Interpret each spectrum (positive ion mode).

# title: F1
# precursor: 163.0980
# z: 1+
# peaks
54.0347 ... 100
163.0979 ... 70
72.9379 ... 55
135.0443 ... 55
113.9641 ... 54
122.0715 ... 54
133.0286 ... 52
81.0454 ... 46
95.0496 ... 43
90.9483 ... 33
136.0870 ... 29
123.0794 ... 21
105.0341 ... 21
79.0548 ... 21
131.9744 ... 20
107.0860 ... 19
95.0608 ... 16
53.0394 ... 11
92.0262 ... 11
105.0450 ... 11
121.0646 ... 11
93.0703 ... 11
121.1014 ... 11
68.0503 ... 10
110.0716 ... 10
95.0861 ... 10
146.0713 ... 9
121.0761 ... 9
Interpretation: Composition C8H11N4+; not identified further. RT 13.4 min. Collision energy 55.

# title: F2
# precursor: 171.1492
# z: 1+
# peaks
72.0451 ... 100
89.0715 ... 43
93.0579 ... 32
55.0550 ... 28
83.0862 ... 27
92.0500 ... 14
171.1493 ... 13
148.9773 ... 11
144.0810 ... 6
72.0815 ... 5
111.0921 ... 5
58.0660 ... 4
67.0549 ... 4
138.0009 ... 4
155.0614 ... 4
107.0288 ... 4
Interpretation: Likely formula C9H18N2O ([M+H]+, ion C9H19N2O+). RT 12.8 min. Collision energy 55.
Fragment ions: 55.0550 C4H7+; 58.0660 C3H8N+; 67.0549 C5H7+; 72.0451 C3H6NO+ (C6H13N lost); 72.0815 C4H10N+ (C5H9NO lost); 83.0862 C6H11+ (C3H8N2O lost); 89.0715 C3H9N2O+ (C6H10 lost); 92.0500 C6H6N+ (C3H13NO lost); 93.0579 C6H7N+•; 111.0921 C6H11N2+ (C3H8O lost); 171.1493 C9H19N2O+ precursor
Chance of each structure for C9H18N2O [M+H]+: 3-Cyclohexyl-1,1-dimethylurea, CN(C)C(=O)NC1CCCCC1, p=0.17; something else, p=0.83

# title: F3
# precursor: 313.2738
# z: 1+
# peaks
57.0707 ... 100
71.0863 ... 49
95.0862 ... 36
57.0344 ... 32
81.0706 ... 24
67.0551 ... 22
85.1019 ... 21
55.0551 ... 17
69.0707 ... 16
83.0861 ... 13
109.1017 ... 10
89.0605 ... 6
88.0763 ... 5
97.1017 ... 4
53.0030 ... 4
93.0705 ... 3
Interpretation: Tentatively the lipid MG 16:0 (C19H38O4, [M+H-H2O]+). RT 13.8 min. Collision energy 55.
Fragment ions: 55.0551 C4H7+; 57.0344 C3H5O+; 57.0707 C4H9+; 67.0551 C5H7+; 69.0707 C5H9+; 71.0863 C5H11+; 81.0706 C6H9+; 83.0861 C6H11+; 85.1019 C6H13+; 95.0862 C7H11+; 109.1017 C8H13+

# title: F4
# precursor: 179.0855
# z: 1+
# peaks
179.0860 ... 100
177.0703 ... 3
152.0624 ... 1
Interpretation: Composition C14H11+; not identified further. May be an in-source fragment. RT 13.3 min. Collision energy 55.

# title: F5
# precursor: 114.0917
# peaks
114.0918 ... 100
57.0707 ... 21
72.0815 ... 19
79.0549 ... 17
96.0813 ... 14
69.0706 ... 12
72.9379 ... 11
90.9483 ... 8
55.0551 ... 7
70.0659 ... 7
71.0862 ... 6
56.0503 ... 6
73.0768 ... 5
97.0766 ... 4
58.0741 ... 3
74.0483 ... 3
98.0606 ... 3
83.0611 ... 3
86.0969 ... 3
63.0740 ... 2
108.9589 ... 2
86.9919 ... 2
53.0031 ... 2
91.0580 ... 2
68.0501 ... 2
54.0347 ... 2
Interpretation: Neutral losses: H2O to 96.0813, H2O + NH3 to 79.0549, C2H2O to 72.0815, CH3NO to 69.0706. Small ions: 98.0606 C5H8NO+, 96.0813 C6H10N+, 86.0969 C5H12N+, 83.0611 C4H7N2+, 73.0768 C3H9N2+, 72.0815 C4H10N+, 71.0862 C5H11+, 70.0659 C4H8N+, 69.0706 C5H9+, 68.0501 C4H6N+. Often a marker: 70.0659 (proline immonium); isomers are possible. Formula: undetermined. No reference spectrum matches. The spectrum may be mixed. RT 13.7 min. Collision energy 55.

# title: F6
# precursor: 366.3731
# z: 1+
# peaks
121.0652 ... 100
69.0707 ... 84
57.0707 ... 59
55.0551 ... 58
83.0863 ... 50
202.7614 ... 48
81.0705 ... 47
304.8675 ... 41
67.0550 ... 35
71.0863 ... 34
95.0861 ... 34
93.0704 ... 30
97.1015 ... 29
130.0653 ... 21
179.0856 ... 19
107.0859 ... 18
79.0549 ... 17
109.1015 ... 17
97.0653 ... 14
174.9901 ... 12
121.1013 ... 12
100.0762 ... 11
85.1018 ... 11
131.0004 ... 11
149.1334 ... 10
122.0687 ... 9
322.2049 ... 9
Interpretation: Composition C24H48NO+; not identified further. Likely class: Fatty Acyls. RT 12.9 min. Collision energy 55.
Fragment ions: 55.0551 C4H7+; 57.0707 C4H9+; 67.0550 C5H7+; 69.0707 C5H9+; 71.0863 C5H11+; 79.0549 C6H7+; 81.0705 C6H9+; 83.0863 C6H11+; 85.1018 C6H13+; 93.0704 C7H9+; 95.0861 C7H11+; 97.0653 C6H9O+; 97.1015 C7H13+; 100.0762 C5H10NO+; 107.0859 C8H11+; 109.1015 C8H13+; 121.1013 C9H13+; 149.1334 C11H17+

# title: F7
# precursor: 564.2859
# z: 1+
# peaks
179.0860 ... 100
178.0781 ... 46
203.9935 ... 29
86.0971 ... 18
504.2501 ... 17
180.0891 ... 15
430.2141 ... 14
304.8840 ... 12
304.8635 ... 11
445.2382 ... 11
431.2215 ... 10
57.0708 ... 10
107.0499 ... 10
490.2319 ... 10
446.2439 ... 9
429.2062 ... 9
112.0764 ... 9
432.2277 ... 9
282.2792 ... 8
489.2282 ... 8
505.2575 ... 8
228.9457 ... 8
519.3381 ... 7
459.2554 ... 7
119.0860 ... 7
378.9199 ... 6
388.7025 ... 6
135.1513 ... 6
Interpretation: Ion formula probably C35H38N3O4+. This ion alone may not settle the call. RT 13.4 min. Collision energy 55.
Fragment ions: 57.0708 C4H9+; 86.0971 C5H12N+; 107.0499 C7H7O+; 112.0764 C6H10NO+; 119.0860 C9H11+; 178.0781 C14H10+•; 179.0860 C14H11+; 430.2141 C26H28N3O3+; 431.2215 C26H29N3O3+•; 445.2382 C29H33O4+; 459.2554 C30H35O4+

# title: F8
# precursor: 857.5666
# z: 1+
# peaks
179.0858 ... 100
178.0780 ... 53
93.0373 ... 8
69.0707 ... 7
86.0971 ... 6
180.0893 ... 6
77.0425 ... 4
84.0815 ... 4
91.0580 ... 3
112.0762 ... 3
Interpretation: Small ions: 86.0971 C5H12N+, 69.0707 C5H9+. Formula: undetermined. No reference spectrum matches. RT 12.6 min. Collision energy 55.

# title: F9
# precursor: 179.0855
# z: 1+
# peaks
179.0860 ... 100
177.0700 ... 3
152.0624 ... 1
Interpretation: Composition C14H11+; not identified further. May be an in-source fragment. RT 12.7 min. Collision energy 55.

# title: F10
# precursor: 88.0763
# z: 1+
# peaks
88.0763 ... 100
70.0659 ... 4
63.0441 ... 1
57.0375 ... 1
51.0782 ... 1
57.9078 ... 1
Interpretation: Neutral losses: H2O to 70.0659. Small ions: 70.0659 C4H8N+. Often a marker: 70.0659 (proline immonium); isomers are possible. Formula: undetermined. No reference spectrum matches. RT 13.2 min. Collision energy 55.

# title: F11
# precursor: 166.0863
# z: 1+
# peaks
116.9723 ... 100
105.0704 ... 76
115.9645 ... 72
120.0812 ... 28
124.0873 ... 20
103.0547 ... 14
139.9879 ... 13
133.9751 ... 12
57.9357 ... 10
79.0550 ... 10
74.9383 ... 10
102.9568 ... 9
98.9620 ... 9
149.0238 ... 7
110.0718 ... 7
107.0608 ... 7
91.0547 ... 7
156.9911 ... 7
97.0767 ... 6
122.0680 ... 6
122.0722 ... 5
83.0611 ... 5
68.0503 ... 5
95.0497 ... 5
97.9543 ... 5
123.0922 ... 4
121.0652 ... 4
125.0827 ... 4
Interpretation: Likely formula C9H11NO2 ([M+H]+, ion C9H12NO2+). Much of the strong signal is not assigned to this ion. The spectrum may be mixed. RT 13.1 min. Collision energy 55.

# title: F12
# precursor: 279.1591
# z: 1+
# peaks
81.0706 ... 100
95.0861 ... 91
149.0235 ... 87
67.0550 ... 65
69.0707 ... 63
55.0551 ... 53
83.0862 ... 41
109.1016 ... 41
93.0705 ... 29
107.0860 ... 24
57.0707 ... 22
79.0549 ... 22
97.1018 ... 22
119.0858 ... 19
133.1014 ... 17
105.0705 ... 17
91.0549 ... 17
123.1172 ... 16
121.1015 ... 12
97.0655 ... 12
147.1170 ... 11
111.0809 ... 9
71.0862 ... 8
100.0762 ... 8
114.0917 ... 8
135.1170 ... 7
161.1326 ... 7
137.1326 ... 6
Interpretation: Ion formula probably C16H23O4+. RT 12.7 min. Collision energy 55.
Fragment ions: 55.0551 C4H7+; 57.0707 C4H9+; 67.0550 C5H7+; 69.0707 C5H9+; 71.0862 C5H11+; 79.0549 C6H7+; 81.0706 C6H9+; 83.0862 C6H11+; 91.0549 C7H7+; 93.0705 C7H9+; 95.0861 C7H11+; 97.0655 C6H9O+; 97.1018 C7H13+; 105.0705 C8H9+; 107.0860 C8H11+; 109.1016 C8H13+; 111.0809 C7H11O+; 119.0858 C9H11+; 121.1015 C9H13+; 123.1172 C9H15+; 133.1014 C10H13+; 135.1170 C10H15+; 137.1326 C10H17+; 147.1170 C11H15+; 149.0235 C8H5O3+; 161.1326 C12H17+

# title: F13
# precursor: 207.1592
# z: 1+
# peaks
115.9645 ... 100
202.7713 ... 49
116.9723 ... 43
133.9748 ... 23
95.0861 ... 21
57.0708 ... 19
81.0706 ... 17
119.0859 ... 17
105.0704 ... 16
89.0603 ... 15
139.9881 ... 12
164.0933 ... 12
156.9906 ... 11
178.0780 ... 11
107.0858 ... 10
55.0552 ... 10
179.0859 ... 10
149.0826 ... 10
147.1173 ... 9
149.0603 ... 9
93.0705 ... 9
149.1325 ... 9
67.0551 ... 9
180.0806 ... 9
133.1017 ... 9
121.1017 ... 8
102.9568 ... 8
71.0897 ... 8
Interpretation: Ion formula probably C10H23O4+. This spectrum alone may not be enough to confirm it. Much of the strong signal is not assigned to this ion. RT 12.6 min. Collision energy 55.

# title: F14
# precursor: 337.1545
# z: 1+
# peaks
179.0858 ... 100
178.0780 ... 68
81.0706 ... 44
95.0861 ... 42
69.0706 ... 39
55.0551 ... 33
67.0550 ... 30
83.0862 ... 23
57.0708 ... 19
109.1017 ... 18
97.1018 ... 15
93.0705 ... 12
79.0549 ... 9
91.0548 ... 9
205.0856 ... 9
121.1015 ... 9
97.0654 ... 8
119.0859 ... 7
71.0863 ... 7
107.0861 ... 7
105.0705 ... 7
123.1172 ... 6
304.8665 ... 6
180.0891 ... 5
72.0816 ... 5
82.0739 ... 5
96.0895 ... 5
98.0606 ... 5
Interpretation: Tentative formulas, best first: C20H21N2O3+ (score 0.53, explains 80%). The first would be C20H20N2O3 as [M+H]+. Under C20H21N2O3+: main product ions: 179.0858 C14H11+, 123.1172 C9H15+, 121.1015 C9H13+, 119.0859 C9H11+, 109.1017 C8H13+, 107.0861 C8H11+, 105.0705 C8H9+, 98.0606 C5H8NO+, 97.1018 C7H13+, 97.0654 C6H9O+, 95.0861 C7H11+, 93.0705 C7H9+, 91.0548 C7H7+, 83.0862 C6H11+, 81.0706 C6H9+, 79.0549 C6H7+, 72.0816 C4H10N+, 71.0863 C5H11+, 69.0706 C5H9+, 67.0550 C5H7+, 57.0708 C4H9+, 55.0551 C4H7+. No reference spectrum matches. RT 12.7 min. Collision energy 55.

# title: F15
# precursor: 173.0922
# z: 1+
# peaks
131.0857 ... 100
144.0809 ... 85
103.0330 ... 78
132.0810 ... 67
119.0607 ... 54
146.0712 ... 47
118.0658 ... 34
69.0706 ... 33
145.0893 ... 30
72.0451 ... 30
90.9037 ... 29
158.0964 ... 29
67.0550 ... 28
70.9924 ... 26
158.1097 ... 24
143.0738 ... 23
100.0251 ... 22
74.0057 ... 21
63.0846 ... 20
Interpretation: Neutral losses: 3 H2O to 119.0607. Small ions: 72.0451 C3H6NO+, 69.0706 C5H9+, 67.0550 C5H7+. Formula: undetermined. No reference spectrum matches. RT 12.7 min. Collision energy 55.

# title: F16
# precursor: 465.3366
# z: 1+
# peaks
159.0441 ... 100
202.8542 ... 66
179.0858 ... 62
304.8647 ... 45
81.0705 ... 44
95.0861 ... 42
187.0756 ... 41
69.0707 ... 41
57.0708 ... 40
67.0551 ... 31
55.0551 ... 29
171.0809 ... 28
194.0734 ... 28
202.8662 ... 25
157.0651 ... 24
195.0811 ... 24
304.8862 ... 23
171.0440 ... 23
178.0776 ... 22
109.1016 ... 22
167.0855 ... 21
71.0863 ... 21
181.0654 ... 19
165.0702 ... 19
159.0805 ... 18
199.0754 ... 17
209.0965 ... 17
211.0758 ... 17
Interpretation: Ion formula probably C31H45O3+. RT 13.3 min. Collision energy 55.
Fragment ions: 55.0551 C4H7+; 57.0708 C4H9+; 67.0551 C5H7+; 69.0707 C5H9+; 71.0863 C5H11+; 81.0705 C6H9+; 95.0861 C7H11+; 109.1016 C8H13+; 157.0651 C11H9O+; 159.0441 C10H7O2+; 159.0805 C11H11O+; 165.0702 C13H9+; 167.0855 C13H11+; 171.0440 C11H7O2+; 171.0809 C12H11O+; 178.0776 C14H10+•; 179.0858 C14H11+; 181.0654 C13H9O+; 187.0756 C12H11O2+; 194.0734 C14H10O+•; 195.0811 C14H11O+; 199.0754 C13H11O2+; 209.0965 C15H13O+; 211.0758 C14H11O2+

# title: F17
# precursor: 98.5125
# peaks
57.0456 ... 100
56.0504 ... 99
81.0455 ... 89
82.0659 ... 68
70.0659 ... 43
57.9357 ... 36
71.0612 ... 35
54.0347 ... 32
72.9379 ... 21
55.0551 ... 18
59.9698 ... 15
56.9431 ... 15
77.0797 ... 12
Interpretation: Formula: undetermined. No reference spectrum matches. The spectrum may be mixed. RT 13.4 min. Collision energy 55.

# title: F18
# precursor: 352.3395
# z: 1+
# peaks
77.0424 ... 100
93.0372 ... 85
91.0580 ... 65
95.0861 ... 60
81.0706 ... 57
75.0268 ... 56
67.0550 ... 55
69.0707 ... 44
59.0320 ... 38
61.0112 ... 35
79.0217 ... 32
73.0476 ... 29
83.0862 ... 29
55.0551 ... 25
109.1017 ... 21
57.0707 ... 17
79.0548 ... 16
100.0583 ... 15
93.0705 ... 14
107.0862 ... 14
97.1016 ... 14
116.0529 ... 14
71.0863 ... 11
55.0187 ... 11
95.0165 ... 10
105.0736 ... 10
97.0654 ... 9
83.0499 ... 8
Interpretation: Small ions: 109.1017 C8H13+, 107.0862 C8H11+, 97.1016 C7H13+, 97.0654 C6H9O+, 95.0861 C7H11+, 93.0705 C7H9+, 83.0862 C6H11+, 83.0499 C5H7O+, 81.0706 C6H9+, 79.0548 C6H7+, 71.0863 C5H11+, 69.0707 C5H9+. Formula: undetermined. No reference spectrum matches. RT 12.9 min. Collision energy 55.

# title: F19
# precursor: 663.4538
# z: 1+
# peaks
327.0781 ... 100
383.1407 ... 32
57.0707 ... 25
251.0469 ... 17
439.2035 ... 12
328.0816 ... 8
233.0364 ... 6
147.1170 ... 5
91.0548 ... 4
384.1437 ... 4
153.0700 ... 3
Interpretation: Likely formula C42H63O4P ([M+H]+, ion C42H64O4P+). RT 13.2 min. Collision energy 55.

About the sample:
Source: Bacteroides thetaiotaomicron
Acquired on: Thermo Q-Exactive HF
Method: Fmoc-derivatization-LC-HRMS
Treatment: 13C-labelled inulin tracer
Time: 24 h
Material: microbial cells
Strain: ATCC 29148
Dataset: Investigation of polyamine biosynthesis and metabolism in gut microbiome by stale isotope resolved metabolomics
